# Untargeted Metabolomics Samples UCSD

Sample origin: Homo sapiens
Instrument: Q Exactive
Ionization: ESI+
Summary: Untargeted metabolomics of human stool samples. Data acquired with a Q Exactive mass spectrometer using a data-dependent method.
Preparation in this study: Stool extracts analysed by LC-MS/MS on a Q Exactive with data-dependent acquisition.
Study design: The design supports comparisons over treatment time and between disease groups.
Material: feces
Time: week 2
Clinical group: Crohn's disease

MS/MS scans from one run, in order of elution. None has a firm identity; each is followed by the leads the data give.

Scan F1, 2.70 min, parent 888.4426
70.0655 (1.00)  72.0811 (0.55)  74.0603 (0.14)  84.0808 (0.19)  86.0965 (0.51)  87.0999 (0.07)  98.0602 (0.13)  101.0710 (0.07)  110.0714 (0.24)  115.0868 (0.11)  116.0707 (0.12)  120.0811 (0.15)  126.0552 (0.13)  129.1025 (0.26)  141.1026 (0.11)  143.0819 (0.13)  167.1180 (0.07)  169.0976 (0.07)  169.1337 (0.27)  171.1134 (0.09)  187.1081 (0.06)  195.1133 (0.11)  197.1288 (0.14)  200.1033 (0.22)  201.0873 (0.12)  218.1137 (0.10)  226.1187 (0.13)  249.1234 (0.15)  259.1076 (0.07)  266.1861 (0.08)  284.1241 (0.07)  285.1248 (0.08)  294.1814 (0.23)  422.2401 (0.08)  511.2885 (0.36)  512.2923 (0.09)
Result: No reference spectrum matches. No formula scored well. Fragments with one fitting formula: 171.1134 C8H15N2O2+, 169.1337 C9H17N2O+, 169.0976 C8H13N2O2+, 167.1180 C9H15N2O+, 143.0819 C6H11N2O2+, 141.1026 C7H13N2O+, 129.1025 C6H13N2O+, 126.0552 C6H8NO2+, 120.0811 C8H10N+, 116.0707 C5H10NO2+, 115.0868 C5H11N2O+, 110.0714 C5H8N3+, 101.0710 C4H9N2O+, 98.0602 C5H8NO+, 86.0965 C5H12N+, 84.0808 C5H10N+, 74.0603 C3H8NO+, 72.0811 C4H10N+, 70.0655 C4H8N+. Possible markers: 120.0811 (phenylalanine immonium), 110.0714 (histidine immonium), 86.0965 (leucine or isoleucine immonium).

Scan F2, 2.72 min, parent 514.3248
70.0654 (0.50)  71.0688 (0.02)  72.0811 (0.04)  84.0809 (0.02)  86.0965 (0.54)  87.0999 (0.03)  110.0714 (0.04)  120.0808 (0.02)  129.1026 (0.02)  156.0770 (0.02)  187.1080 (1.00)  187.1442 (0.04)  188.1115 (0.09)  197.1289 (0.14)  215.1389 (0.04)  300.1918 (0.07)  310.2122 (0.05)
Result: Ion formula probably C24H44N5O7+.
Annotated peaks: 70.0654: C4H8N+; 86.0965: C5H12N+; 187.1080: C8H15N2O3+; 187.1442: C9H19N2O2+; 197.1289: C10H17N2O2+; 215.1389: C10H19N2O3+; 300.1918: C14H26N3O4+; 310.2122: C16H28N3O3+

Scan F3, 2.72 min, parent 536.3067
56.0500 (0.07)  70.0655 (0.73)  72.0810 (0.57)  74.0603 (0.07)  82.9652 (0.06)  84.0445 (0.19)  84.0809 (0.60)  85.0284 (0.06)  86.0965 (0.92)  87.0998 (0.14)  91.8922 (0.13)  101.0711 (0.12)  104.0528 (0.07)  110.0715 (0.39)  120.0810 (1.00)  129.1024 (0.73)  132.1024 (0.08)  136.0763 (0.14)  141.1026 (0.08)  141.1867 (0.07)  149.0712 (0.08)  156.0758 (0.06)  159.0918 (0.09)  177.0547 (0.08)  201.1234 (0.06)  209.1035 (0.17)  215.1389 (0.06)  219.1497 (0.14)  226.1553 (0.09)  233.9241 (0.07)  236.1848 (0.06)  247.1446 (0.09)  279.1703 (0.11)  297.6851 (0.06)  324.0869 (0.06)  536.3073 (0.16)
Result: Likely formula C26H41N5O7 ([M+H]+, ion C26H42N5O7+). This scan alone may not settle the call.
Annotated peaks: 56.0500: C3H6N+; 70.0655: C4H8N+; 72.0810: C4H10N+; 74.0603: C3H8NO+; 84.0445: C4H6NO+; 84.0809: C5H10N+; 85.0284: C4H5O2+; 86.0965: C5H12N+; 101.0711: C4H9N2O+; 110.0715: C5H8N3+; 120.0810: C8H10N+; 129.1024: C6H13N2O+; 132.1024: C6H14NO2+; 136.0763: C8H10NO+; 141.1026: C7H13N2O+; 149.0712: C8H9N2O+; 159.0918: C10H11N2+; 177.0547: C10H9O3+; 201.1234: C9H17N2O3+; 209.1035: C9H13N4O2+; 215.1389: C10H19N2O3+; 219.1497: C13H19N2O+; 226.1553: C11H20N3O2+; 247.1446: C14H19N2O2+; 279.1703: C15H23N2O3+; 536.3073: C26H42N5O7+ precursor

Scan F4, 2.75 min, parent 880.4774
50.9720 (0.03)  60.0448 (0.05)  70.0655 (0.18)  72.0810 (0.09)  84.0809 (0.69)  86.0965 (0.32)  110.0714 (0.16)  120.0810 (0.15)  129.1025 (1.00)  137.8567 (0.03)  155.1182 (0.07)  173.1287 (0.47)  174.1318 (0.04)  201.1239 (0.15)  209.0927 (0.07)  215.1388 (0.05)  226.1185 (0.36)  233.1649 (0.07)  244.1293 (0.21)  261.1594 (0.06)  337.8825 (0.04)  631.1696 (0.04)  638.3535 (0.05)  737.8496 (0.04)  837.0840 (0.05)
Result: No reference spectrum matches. No formula scored well. Fragments with one fitting formula: 173.1287 C8H17N2O2+, 155.1182 C8H15N2O+, 129.1025 C6H13N2O+, 120.0810 C8H10N+, 110.0714 C5H8N3+, 86.0965 C5H12N+, 84.0809 C5H10N+, 72.0810 C4H10N+, 70.0655 C4H8N+, 60.0448 C2H6NO+. Possible markers: 110.0714 (histidine immonium), 86.0965 (leucine or isoleucine immonium), 84.0809 (lysine or pipecolate immonium).

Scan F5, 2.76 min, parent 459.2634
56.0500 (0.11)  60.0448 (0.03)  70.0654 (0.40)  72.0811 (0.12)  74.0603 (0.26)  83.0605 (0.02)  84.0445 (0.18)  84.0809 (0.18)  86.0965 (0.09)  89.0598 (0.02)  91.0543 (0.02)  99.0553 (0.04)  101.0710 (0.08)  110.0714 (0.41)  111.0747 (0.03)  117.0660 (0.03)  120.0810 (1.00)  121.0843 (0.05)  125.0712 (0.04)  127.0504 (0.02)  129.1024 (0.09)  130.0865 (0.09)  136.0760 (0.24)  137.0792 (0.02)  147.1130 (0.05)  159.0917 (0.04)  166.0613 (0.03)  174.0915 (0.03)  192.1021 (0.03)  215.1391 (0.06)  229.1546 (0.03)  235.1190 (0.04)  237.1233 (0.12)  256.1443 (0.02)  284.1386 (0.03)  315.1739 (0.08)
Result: Likely formula C21H38N4O5S ([M+H]+, ion C21H39N4O5S+). This scan alone may not settle the call.
Annotated peaks: 56.0500: C3H6N+; 70.0654: C4H8N+; 72.0811: C4H10N+; 74.0603: C3H8NO+; 84.0445: C4H6NO+; 84.0809: C5H10N+; 86.0965: C5H12N+; 101.0710: C4H9N2O+; 110.0714: C5H8N3+; 120.0810: C8H10N+; 125.0712: C6H9N2O+; 129.1024: C6H13N2O+; 130.0865: C6H12NO2+; 136.0760: C8H10NO+; 147.1130: C6H15N2O2+; 215.1391: C10H19N2O3+; 235.1190: C11H15N4O2+; 237.1233: C12H17N2O3+; 315.1739: C15H27N2O3S+ (loss of C6H12N2O2)

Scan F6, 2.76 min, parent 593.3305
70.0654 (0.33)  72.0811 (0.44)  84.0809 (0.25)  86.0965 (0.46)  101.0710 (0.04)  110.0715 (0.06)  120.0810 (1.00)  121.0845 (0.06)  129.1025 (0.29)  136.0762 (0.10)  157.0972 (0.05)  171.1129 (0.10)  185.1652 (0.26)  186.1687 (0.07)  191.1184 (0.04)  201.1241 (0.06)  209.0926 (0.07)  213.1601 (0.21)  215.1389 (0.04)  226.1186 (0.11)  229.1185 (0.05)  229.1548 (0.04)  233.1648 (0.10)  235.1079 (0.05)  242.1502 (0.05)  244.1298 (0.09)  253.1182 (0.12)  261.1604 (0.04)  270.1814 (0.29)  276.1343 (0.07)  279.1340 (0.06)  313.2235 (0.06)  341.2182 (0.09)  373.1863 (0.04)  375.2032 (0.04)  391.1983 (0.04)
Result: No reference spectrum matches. No formula scored well. Fragments with one fitting formula: 171.1129 C8H15N2O2+, 136.0762 C8H10NO+, 129.1025 C6H13N2O+, 120.0810 C8H10N+, 110.0715 C5H8N3+, 86.0965 C5H12N+, 84.0809 C5H10N+, 72.0811 C4H10N+, 70.0654 C4H8N+. Possible markers: 120.0810 (phenylalanine immonium), 86.0965 (leucine or isoleucine immonium), 84.0809 (lysine or pipecolate immonium).

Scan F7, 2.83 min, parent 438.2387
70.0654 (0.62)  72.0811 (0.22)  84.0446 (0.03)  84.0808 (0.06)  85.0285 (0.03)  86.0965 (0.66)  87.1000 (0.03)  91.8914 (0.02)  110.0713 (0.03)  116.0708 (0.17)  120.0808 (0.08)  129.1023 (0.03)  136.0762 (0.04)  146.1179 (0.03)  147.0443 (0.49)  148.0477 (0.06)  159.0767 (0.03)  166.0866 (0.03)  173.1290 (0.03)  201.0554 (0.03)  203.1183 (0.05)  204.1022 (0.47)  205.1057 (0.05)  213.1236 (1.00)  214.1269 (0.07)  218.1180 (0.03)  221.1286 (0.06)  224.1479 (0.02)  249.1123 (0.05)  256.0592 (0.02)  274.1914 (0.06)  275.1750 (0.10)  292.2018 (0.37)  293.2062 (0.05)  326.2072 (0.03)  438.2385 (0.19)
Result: [M+H]+ of C25H31N3O4; best candidate, uncertain: Dicoumaroyl Spermidine, O=C(C=Cc1ccc(O)cc1)NCCCCNCCCNC(=O)C=Cc1ccc(O)cc1.
Annotated peaks: 70.0654: C4H8N+; 72.0811: C4H10N+; 84.0808: C5H10N+; 86.0965: C5H12N+; 116.0708: C5H10NO2+; 120.0808: C8H10N+; 136.0762: C8H10NO+; 147.0443: C9H7O2+; 203.1183: C12H15N2O+; 204.1022: C12H14NO2+; 213.1236: C10H17N2O3+; 221.1286: C12H17N2O2+; 249.1123: C14H17O4+ (loss of C11H15N3); 274.1914: C16H24N3O+ (loss of C9H8O3); 275.1750: C16H23N2O2+ (loss of C9H9NO2); 292.2018: C16H26N3O2+ (loss of C9H6O2); 438.2385: C25H32N3O4+ precursor
Candidates for C25H31N3O4 [M+H]+, with the chance of each: Dicoumaroyl Spermidine, O=C(C=Cc1ccc(O)cc1)NCCCCNCCCNC(=O)C=Cc1ccc(O)cc1, p=0.63; O=C1CC(c2ccc(O)cc2)NCCCN(C(=O)C=Cc2ccc(O)cc2)CCCCN1, p=0.05; NCCCNCCCCN(C(=O)C=Cc1ccc(O)cc1)C(=O)C=Cc1ccc(O)cc1, p=0.03; other, p=0.29

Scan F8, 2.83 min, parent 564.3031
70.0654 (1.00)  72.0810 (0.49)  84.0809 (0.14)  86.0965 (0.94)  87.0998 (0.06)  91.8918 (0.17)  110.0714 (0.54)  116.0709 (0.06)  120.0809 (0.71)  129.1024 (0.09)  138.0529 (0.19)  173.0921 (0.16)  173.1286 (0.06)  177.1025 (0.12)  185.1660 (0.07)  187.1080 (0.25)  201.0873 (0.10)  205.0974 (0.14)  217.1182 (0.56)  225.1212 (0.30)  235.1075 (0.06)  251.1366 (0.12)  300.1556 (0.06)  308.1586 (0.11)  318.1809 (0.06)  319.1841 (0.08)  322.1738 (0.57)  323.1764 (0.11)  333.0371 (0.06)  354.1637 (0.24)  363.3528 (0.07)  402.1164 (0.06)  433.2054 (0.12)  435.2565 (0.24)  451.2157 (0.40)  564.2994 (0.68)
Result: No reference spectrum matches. No formula scored well. Fragments with one fitting formula: 173.1286 C8H17N2O2+, 173.0921 C7H13N2O3+, 129.1024 C6H13N2O+, 120.0809 C8H10N+, 116.0709 C5H10NO2+, 110.0714 C5H8N3+, 86.0965 C5H12N+, 84.0809 C5H10N+, 72.0810 C4H10N+, 70.0654 C4H8N+. Possible markers: 120.0809 (phenylalanine immonium), 110.0714 (histidine immonium), 86.0965 (leucine or isoleucine immonium).

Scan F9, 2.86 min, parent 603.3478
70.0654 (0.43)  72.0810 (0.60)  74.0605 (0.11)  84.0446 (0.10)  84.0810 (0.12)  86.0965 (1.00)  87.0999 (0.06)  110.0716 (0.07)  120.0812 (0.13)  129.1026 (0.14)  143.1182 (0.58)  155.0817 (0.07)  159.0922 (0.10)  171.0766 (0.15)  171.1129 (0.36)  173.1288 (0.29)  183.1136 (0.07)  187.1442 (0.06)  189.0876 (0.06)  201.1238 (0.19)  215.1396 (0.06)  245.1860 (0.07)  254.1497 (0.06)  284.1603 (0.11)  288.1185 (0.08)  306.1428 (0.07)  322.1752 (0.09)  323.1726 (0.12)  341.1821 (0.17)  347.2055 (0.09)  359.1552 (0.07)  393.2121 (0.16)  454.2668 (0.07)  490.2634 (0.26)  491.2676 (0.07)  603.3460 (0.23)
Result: Likely formula C28H48N6O7 ([M+Na]+, ion C28H48N6NaO7+). This scan alone may not settle the call.
Annotated peaks: 70.0654: C4H8N+; 72.0810: C4H10N+; 74.0605: C3H8NO+; 84.0446: C4H6NO+; 84.0810: C5H10N+; 86.0965: C5H12N+; 110.0716: C5H8N3+; 120.0812: C8H10N+; 129.1026: C6H13N2O+; 143.1182: C7H15N2O+; 155.0817: C7H11N2O2+; 159.0922: C10H11N2+; 171.0766: C7H11N2O3+; 171.1129: C8H15N2O2+; 173.1288: C8H17N2O2+; 183.1136: C9H15N2O2+; 187.1442: C9H19N2O2+; 189.0876: C7H13N2O4+; 201.1238: C9H17N2O3+; 215.1396: C10H19N2O3+; 245.1860: C12H25N2O3+; 254.1497: C12H20N3O3+; 284.1603: C13H22N3O4+; 306.1428: C13H21N3NaO4+; 341.1821: C15H25N4O5+; 359.1552: C12H24N4NaO7+; 393.2121: C17H30N4NaO5+; 490.2634: C22H37N5NaO6+ (loss of C6H11NO); 603.3460: C28H48N6NaO7+ precursor

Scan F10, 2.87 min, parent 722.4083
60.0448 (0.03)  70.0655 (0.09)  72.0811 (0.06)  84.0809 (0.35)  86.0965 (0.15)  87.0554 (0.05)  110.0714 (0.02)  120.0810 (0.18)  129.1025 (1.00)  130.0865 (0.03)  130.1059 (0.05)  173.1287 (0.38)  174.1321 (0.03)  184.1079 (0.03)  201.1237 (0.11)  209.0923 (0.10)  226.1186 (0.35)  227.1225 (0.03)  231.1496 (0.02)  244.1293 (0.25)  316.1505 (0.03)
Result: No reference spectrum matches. No formula scored well. Fragments with one fitting formula: 173.1287 C8H17N2O2+, 129.1025 C6H13N2O+, 120.0810 C8H10N+, 86.0965 C5H12N+, 84.0809 C5H10N+, 72.0811 C4H10N+, 70.0655 C4H8N+. Possible markers: 120.0810 (phenylalanine immonium), 86.0965 (leucine or isoleucine immonium), 84.0809 (lysine or pipecolate immonium).

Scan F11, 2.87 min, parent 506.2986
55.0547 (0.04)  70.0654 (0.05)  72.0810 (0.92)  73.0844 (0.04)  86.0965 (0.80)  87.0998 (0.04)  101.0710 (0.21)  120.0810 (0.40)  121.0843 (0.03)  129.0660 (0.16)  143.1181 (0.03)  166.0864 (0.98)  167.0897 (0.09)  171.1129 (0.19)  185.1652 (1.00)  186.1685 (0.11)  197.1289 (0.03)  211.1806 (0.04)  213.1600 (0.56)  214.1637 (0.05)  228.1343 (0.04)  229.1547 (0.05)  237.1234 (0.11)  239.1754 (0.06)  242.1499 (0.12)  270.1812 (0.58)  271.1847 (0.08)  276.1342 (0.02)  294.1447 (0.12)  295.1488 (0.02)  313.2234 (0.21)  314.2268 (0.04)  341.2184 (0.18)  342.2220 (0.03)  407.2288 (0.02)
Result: Likely formula C25H39N5O6 ([M+H]+, ion C25H40N5O6+).
Annotated peaks: 70.0654: C4H8N+; 72.0810: C4H10N+; 86.0965: C5H12N+; 101.0710: C4H9N2O+; 120.0810: C8H10N+; 129.0660: C5H9N2O2+; 166.0864: C9H12NO2+; 171.1129: C8H15N2O2+; 185.1652: C10H21N2O+; 213.1600: C11H21N2O2+; 229.1547: C11H21N2O3+; 237.1234: C12H17N2O3+; 239.1754: C13H23N2O2+; 242.1499: C11H20N3O3+; 270.1812: C13H24N3O3+; 294.1447: C14H20N3O4+; 313.2234: C15H29N4O3+ (loss of C10H11NO3); 341.2184: C16H29N4O4+ (loss of C9H11NO2)

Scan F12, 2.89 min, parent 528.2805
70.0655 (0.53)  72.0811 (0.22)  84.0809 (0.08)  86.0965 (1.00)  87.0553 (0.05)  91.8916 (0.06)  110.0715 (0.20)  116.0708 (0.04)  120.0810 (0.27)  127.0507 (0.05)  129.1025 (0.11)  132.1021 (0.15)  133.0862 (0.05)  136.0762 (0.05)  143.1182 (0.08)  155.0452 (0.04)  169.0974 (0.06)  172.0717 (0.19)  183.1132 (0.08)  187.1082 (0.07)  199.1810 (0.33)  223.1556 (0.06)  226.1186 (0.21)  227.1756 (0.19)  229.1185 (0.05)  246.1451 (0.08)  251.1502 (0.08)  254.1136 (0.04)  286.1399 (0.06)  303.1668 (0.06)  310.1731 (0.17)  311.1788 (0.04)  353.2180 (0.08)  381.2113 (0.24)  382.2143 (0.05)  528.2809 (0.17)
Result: Likely formula C25H39N5O6 ([M+Na]+, ion C25H39N5NaO6+). This ion alone may not settle the call.
Annotated peaks: 70.0655: C4H8N+; 72.0811: C4H10N+; 84.0809: C5H10N+; 86.0965: C5H12N+; 87.0553: C3H7N2O+; 110.0715: C5H8N3+; 116.0708: C5H10NO2+; 120.0810: C8H10N+; 127.0507: C5H7N2O2+; 129.1025: C6H13N2O+; 132.1021: C6H14NO2+; 136.0762: C8H10NO+; 143.1182: C7H15N2O+; 155.0452: C6H7N2O3+; 169.0974: C8H13N2O2+; 172.0717: C6H10N3O3+; 183.1132: C9H15N2O2+; 187.1082: C8H15N2O3+; 199.1810: C11H23N2O+; 223.1556: C11H19N4O+; 226.1186: C10H16N3O3+; 227.1756: C12H23N2O2+; 229.1185: C10H17N2O4+; 246.1451: C10H20N3O4+; 254.1136: C11H16N3O4+; 286.1399: C12H20N3O5+; 303.1668: C12H23N4O5+; 310.1731: C10H24N5O6+; 353.2180: C17H29N4O4+ (loss of C8H10NNaO2); 381.2113: C16H30N4NaO5+ (loss of C9H9NO); 528.2809: C25H39N5NaO6+ precursor

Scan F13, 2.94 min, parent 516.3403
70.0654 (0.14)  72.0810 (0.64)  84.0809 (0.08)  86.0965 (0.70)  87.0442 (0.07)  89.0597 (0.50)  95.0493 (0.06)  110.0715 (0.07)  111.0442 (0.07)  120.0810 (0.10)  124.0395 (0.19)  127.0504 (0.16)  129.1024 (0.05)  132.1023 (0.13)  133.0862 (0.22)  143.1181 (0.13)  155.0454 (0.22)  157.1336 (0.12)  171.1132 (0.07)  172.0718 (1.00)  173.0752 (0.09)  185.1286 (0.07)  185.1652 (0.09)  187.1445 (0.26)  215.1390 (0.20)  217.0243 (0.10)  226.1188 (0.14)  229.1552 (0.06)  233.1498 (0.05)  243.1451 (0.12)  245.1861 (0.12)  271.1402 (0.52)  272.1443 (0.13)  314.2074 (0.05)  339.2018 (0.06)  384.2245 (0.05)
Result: Likely formula C24H45N5O7 ([M+H]+, ion C24H46N5O7+). This scan alone may not settle the call.
Annotated peaks: 70.0654: C4H8N+; 72.0810: C4H10N+; 84.0809: C5H10N+; 86.0965: C5H12N+; 87.0442: C4H7O2+; 95.0493: C6H7O+; 110.0715: C5H8N3+; 111.0442: C6H7O2+; 120.0810: C8H10N+; 124.0395: C6H6NO2+; 127.0504: C5H7N2O2+; 129.1024: C6H13N2O+; 132.1023: C6H14NO2+; 143.1181: C7H15N2O+; 155.0454: C6H7N2O3+; 157.1336: C8H17N2O+; 171.1132: C8H15N2O2+; 172.0718: C6H10N3O3+; 185.1286: C9H17N2O2+; 185.1652: C10H21N2O+; 187.1445: C9H19N2O2+; 215.1390: C10H19N2O3+; 226.1188: C10H16N3O3+; 229.1552: C11H21N2O3+; 233.1498: C10H21N2O4+; 243.1451: C10H19N4O3+; 245.1861: C12H25N2O3+; 271.1402: C11H19N4O4+; 314.2074: C15H28N3O4+; 384.2245: C17H30N5O5+ (loss of C7H16O2)

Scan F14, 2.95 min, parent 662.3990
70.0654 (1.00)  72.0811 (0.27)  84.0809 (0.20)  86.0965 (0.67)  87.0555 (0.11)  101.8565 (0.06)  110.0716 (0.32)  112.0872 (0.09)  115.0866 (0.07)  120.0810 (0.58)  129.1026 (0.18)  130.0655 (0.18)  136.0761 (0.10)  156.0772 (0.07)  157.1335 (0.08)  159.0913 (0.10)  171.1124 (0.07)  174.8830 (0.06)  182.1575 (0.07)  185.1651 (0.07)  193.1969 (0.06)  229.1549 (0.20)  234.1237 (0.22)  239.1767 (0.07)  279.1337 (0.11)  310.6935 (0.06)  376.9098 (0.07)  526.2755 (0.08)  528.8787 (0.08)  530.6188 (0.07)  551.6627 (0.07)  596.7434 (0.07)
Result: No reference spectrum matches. Formula candidates: C33H57N3NaO9+, score 0.84. The first would be C33H57N3O9 as [M+Na]+. Under C33H57N3NaO9+: fragments: 279.1337 C14H19N2O4+, 234.1237 C12H16N3O2+, 229.1549 C11H21N2O3+, 185.1651 C10H21N2O+, 171.1124 C8H15N2O2+, 159.0913 C10H11N2+, 157.1335 C8H17N2O+, 156.0772 C6H10N3O2+, 136.0761 C8H10NO+, 130.0655 C9H8N+, 129.1026 C6H13N2O+, 120.0810 C8H10N+, 115.0866 C5H11N2O+, 112.0872 C5H10N3+, 110.0716 C5H8N3+, 87.0555 C3H7N2O+, 86.0965 C5H12N+, 84.0809 C5H10N+, 72.0811 C4H10N+, 70.0654 C4H8N+.

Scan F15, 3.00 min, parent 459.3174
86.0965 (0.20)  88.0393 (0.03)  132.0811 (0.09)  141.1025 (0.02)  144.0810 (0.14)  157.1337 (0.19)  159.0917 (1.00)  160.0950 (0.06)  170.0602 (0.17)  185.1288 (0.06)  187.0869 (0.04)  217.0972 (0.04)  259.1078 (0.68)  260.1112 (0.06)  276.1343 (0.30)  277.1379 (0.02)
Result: Ion formula probably C22H43N4O6+. This ion alone may not settle the call.
Annotated peaks: 86.0965: C5H12N+; 132.0811: C9H10N+; 144.0810: C10H10N+; 157.1337: C8H17N2O+; 159.0917: C10H11N2+; 170.0602: C11H8NO+; 185.1288: C9H17N2O2+; 187.0869: C11H11N2O+; 217.0972: C12H13N2O2+

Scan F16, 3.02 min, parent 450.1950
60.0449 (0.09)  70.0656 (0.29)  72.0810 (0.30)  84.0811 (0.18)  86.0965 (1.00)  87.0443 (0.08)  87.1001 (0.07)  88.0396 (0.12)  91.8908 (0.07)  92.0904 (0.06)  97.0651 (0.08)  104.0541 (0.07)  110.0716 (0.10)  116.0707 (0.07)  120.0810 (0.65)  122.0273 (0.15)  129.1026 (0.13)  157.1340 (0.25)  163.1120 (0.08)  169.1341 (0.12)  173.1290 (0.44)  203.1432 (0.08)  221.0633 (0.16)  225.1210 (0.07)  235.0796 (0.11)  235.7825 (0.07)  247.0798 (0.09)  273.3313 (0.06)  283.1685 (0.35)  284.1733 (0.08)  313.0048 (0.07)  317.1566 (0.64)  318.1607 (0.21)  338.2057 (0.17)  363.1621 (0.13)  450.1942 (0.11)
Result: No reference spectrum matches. No formula scored well. Fragments with one fitting formula: 173.1290 C8H17N2O2+, 169.1341 C9H17N2O+, 163.1120 C11H15O+, 157.1340 C8H17N2O+, 129.1026 C6H13N2O+, 120.0810 C8H10N+, 116.0707 C5H10NO2+, 110.0716 C5H8N3+, 97.0651 C6H9O+, 88.0396 C3H6NO2+, 87.0443 C4H7O2+, 86.0965 C5H12N+, 84.0811 C5H10N+, 72.0810 C4H10N+, 70.0656 C4H8N+, 60.0449 C2H6NO+. Possible markers: 120.0810 (phenylalanine immonium), 86.0965 (leucine or isoleucine immonium), 84.0811 (lysine or pipecolate immonium).
